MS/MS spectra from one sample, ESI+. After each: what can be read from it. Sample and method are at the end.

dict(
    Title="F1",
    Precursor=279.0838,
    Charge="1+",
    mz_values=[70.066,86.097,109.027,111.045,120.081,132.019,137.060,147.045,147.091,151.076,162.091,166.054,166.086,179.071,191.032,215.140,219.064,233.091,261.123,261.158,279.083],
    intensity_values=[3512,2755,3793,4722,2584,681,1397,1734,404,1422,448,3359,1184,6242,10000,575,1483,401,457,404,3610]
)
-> Losses from the precursor: C2H4O2 to 219.064. Small ions: 120.081 C8H10N+, 111.045 C6H7O2+, 70.066 C4H8N+. Often a marker: 120.081 (phenylalanine immonium), 70.066 (proline immonium); isomers are possible. Retention 8.4 min.

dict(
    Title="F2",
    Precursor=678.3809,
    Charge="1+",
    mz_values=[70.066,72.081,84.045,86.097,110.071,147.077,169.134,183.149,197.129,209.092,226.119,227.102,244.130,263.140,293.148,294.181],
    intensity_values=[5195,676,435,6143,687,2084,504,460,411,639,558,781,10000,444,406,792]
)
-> Small ions: 147.077 C5H11N2O3+, 110.071 C5H8N3+, 86.097 C5H12N+, 72.081 C4H10N+, 70.066 C4H8N+. Often a marker: 86.097 (leucine or isoleucine immonium), 70.066 (proline immonium); isomers are possible. Retention 8.4 min.

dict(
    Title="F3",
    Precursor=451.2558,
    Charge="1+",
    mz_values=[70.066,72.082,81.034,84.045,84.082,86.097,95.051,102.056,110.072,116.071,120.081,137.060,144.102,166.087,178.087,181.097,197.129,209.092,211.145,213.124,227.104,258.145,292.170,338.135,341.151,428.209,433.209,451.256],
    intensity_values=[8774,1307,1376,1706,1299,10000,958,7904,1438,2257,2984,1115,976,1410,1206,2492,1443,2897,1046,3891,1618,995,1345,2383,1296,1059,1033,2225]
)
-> Ion formula probably C22H35N4O6+. Another ion of the same compound would help confirm this. (p = 0.73). Retention 8.4 min.
Assigned peaks: m/z 451.256 C22H35N4O6+ precursor; m/z 341.151 C19H21N2O4+ (C3H14N2O2 lost); m/z 227.104 C10H15N2O4+; m/z 213.124 C10H17N2O3+; m/z 211.145 C11H19N2O2+; m/z 209.092 C10H13N2O3+; m/z 197.129 C10H17N2O2+; m/z 181.097 C9H13N2O2+; m/z 178.087 C10H12NO2+; m/z 166.087 C9H12NO2+; m/z 144.102 C7H14NO2+; m/z 137.060 C8H9O2+; m/z 120.081 C8H10N+; m/z 116.071 C5H10NO2+; m/z 110.072 C5H8N3+; m/z 102.056 C4H8NO2+; m/z 95.051 C6H7O+; m/z 86.097 C5H12N+; m/z 84.082 C5H10N+; m/z 84.045 C4H6NO+; m/z 81.034 C5H5O+; m/z 72.082 C4H10N+; m/z 70.066 C4H8N+

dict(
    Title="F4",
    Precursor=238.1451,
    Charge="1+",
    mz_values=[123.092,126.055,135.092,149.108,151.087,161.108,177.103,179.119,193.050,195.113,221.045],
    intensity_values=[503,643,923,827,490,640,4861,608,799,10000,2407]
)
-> Small ions: 161.108 C10H13N2+, 126.055 C6H8NO2+. Retention 8.4 min.

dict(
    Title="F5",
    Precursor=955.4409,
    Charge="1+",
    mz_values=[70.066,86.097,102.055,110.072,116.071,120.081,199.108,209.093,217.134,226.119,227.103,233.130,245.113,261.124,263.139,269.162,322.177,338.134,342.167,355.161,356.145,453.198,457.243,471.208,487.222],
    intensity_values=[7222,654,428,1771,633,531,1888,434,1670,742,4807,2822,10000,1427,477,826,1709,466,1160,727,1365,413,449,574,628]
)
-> Ion formula probably C46H59N12O11+. (p = 0.53). Retention 8.4 min.
Assigned peaks: m/z 342.167 C15H24N3O6+; m/z 338.134 C11H16N9O4+; m/z 269.162 C12H21N4O3+; m/z 261.124 C14H17N2O3+; m/z 245.113 C8H15N5O4+•; m/z 233.130 C13H17N2O2+; m/z 227.103 C10H15N2O4+; m/z 226.119 C10H16N3O3+; m/z 217.134 C13H17N2O+; m/z 209.093 C10H13N2O3+; m/z 199.108 C9H15N2O3+; m/z 120.081 C8H10N+; m/z 116.071 C5H10NO2+; m/z 110.072 C5H8N3+; m/z 102.055 C4H8NO2+; m/z 86.097 C5H12N+; m/z 70.066 C4H8N+

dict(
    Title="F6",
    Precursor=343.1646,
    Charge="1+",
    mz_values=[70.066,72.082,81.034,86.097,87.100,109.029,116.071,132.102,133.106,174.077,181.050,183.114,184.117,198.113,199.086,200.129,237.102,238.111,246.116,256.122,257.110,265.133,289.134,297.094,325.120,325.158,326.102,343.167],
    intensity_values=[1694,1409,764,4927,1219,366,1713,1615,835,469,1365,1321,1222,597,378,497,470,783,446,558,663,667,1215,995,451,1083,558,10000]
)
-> Ion formula probably C19H23N2O4+. (p = 0.72). Retention 8.4 min.
Assigned peaks: m/z 343.167 C19H23N2O4+ precursor; m/z 289.134 C19H17N2O+ (3 H2O lost); m/z 256.122 C15H16N2O2+•; m/z 238.111 C15H14N2O+•; m/z 200.129 C10H18NO3+ (C9H5NO lost); m/z 198.113 C10H16NO3+ (C9H7NO lost); m/z 183.114 C9H15N2O2+ (C10H8O2 lost); m/z 181.050 C9H9O4+ (C10H14N2 lost); m/z 174.077 C7H12NO4+ (C12H11N lost); m/z 132.102 C6H14NO2+; m/z 116.071 C5H10NO2+; m/z 109.029 C6H5O2+; m/z 86.097 C5H12N+; m/z 81.034 C5H5O+; m/z 72.082 C4H10N+; m/z 70.066 C4H8N+

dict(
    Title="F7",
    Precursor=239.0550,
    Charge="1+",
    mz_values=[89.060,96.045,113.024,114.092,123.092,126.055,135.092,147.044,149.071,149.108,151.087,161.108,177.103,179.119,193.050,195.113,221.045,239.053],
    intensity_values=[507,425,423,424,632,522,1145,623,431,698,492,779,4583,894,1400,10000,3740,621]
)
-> Ion C11H11O6+, likely [M+H]+ of C11H10O6; structure open. Some main peaks are unassigned, so the spectrum may be mixed. Retention 8.4 min.

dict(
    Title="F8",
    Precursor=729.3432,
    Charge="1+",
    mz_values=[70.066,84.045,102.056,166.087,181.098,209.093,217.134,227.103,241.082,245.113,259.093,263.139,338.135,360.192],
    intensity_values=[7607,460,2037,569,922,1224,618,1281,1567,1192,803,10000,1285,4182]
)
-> Small ions: 102.056 C4H8NO2+, 70.066 C4H8N+. Often a marker: 70.066 (proline immonium); isomers are possible. Retention 8.4 min.

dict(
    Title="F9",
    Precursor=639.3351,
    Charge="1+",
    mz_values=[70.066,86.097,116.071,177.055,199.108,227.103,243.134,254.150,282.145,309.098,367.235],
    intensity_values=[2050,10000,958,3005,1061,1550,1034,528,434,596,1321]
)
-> Small ions: 116.071 C5H10NO2+, 86.097 C5H12N+, 70.066 C4H8N+. Often a marker: 86.097 (leucine or isoleucine immonium), 70.066 (proline immonium); isomers are possible. Retention 8.4 min.

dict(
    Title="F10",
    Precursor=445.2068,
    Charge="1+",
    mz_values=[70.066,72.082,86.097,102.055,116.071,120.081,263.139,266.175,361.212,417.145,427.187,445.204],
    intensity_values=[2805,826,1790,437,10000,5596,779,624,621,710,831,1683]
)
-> Ion C22H29N4O6+, likely [M+H]+ of C22H28N4O6; structure open. (p = 0.71). Retention 8.4 min.
Assigned peaks: m/z 120.081 C8H10N+; m/z 116.071 C5H10NO2+; m/z 102.055 C4H8NO2+; m/z 86.097 C5H12N+; m/z 72.082 C4H10N+; m/z 70.066 C4H8N+

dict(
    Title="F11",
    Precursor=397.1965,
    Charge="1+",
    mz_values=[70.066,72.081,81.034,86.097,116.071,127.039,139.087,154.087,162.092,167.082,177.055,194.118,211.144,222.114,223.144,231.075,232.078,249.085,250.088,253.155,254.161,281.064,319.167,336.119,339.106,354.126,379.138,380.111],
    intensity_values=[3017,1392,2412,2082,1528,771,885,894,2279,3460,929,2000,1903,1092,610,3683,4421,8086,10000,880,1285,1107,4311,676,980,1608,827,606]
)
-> Losses from the precursor: C8H13NO5 to 194.118. Small ions: 167.082 C8H11N2O2+, 154.087 C8H12NO2+, 139.087 C7H11N2O+, 127.039 C6H7O3+, 116.071 C5H10NO2+, 86.097 C5H12N+, 81.034 C5H5O+, 72.081 C4H10N+, 70.066 C4H8N+. Often a marker: 86.097 (leucine or isoleucine immonium), 70.066 (proline immonium); isomers are possible. Retention 8.4 min.

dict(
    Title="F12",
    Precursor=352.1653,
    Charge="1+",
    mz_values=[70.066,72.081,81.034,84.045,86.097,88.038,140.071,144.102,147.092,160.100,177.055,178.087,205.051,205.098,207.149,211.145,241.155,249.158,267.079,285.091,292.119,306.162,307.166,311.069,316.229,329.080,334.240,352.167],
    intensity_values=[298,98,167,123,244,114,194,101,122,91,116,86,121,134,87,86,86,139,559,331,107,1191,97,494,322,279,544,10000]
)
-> Ion C20H22N3O3+, likely [M+H]+ of C20H21N3O3; structure open. Retention 8.4 min.

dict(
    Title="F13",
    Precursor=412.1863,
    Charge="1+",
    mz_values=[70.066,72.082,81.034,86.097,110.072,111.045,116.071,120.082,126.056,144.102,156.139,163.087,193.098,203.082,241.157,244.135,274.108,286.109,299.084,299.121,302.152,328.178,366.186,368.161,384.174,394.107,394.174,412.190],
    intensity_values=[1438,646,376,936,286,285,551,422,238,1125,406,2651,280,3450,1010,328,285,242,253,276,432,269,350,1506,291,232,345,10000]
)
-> Ion formula probably C22H26N3O5+. (p = 0.52). Retention 8.4 min.
Assigned peaks: m/z 412.190 C22H26N3O5+ precursor; m/z 368.161 C20H22N3O4+ (C2H4O lost); m/z 302.152 C16H20N3O3+ (C6H6O2 lost); m/z 299.084 C19H11N2O2+ (C3H15NO3 lost); m/z 286.109 C16H16NO4+ (C6H10N2O lost); m/z 274.108 C15H16NO4+ (C7H10N2O lost); m/z 241.157 C12H21N2O3+ (C10H5NO2 lost); m/z 203.082 C11H11N2O2+; m/z 193.098 C10H13N2O2+; m/z 163.087 C9H11N2O+; m/z 156.139 C9H18NO+; m/z 144.102 C7H14NO2+; m/z 126.056 C6H8NO2+; m/z 120.082 C8H10N+; m/z 116.071 C5H10NO2+; m/z 111.045 C6H7O2+; m/z 110.072 C5H8N3+; m/z 86.097 C5H12N+; m/z 81.034 C5H5O+; m/z 72.082 C4H10N+; m/z 70.066 C4H8N+

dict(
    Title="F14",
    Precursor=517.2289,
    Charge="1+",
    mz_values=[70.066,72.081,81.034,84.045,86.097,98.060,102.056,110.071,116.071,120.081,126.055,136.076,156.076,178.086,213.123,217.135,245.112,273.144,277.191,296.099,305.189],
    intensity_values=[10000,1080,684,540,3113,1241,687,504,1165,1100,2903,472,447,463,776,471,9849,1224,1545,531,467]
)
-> Small ions: 126.055 C6H8NO2+, 120.081 C8H10N+, 116.071 C5H10NO2+, 110.071 C5H8N3+, 102.056 C4H8NO2+, 98.060 C5H8NO+, 86.097 C5H12N+, 84.045 C4H6NO+, 81.034 C5H5O+, 72.081 C4H10N+, 70.066 C4H8N+. Often a marker: 86.097 (leucine or isoleucine immonium), 70.066 (proline immonium); isomers are possible. Retention 8.4 min.

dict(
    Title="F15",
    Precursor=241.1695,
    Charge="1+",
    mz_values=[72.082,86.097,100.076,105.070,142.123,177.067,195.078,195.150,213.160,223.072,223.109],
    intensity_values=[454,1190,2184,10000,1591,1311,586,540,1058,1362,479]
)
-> Formula candidates: C16H21N2+ 0.27. Small ions: 105.070 C8H9+, 86.097 C5H12N+. Retention 8.4 min.

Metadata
Source given for the study: cereal vinegar sediment (food)
MS platform: Q Exactive HF-X
Preparation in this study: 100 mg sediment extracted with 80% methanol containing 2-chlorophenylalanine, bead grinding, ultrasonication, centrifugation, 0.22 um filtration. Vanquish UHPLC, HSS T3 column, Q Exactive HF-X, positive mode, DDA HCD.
Material: cereal vinegar sediment
Method: positive mode, HSS T3, Q Exactive HF-X
Extract: 80% methanol
Study: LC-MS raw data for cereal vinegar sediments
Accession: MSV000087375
